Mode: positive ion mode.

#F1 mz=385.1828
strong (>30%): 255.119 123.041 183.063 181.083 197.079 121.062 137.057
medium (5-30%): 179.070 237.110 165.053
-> Best ion formula, uncertain: C17H30NaO8+. RT = 9.0 min

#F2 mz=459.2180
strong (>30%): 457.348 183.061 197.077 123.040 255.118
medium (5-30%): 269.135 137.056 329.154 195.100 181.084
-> Reads as magnesium adduct ion (MgC16H38N3O8Cl+). RT = 8.8 min

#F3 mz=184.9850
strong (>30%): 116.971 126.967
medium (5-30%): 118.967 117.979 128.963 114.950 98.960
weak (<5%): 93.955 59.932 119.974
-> Reads as inorganic or metal-containing ion. RT = 9.3 min

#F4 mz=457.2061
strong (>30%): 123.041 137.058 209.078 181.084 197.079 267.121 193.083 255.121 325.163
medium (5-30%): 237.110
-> Mass differences fit C5H8O4 to 325.163. Likely formula C20H34O10 ([M+Na]+, ion C20H34NaO10+). A better scan would help confirm this. RT = 9.1 min

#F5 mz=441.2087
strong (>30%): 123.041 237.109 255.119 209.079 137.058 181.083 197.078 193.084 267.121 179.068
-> Likely formula C20H34O9 ([M+Na]+, ion C20H34NaO9+). A better scan would help confirm this. RT = 9.2 min

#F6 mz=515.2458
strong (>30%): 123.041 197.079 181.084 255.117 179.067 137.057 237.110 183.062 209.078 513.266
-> Best ion formula, uncertain: C23H40NaO11+. A better scan would help confirm this. RT = 9.0 min

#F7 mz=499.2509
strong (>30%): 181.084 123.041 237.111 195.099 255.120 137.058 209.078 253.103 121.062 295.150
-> Tentative formulas, best first: C23H40NaO10+ 0.16. RT = 9.0 min

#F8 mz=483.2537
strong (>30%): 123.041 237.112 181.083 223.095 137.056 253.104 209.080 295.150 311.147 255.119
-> Unknown. RT = 8.9 min

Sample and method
Organism or sample type: Talaromyces minioluteus
MS platform: impact HD
Preparation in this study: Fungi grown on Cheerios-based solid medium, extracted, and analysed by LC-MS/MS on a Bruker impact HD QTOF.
Medium: Cheerios-based medium
Material: fungal culture extract
Dataset: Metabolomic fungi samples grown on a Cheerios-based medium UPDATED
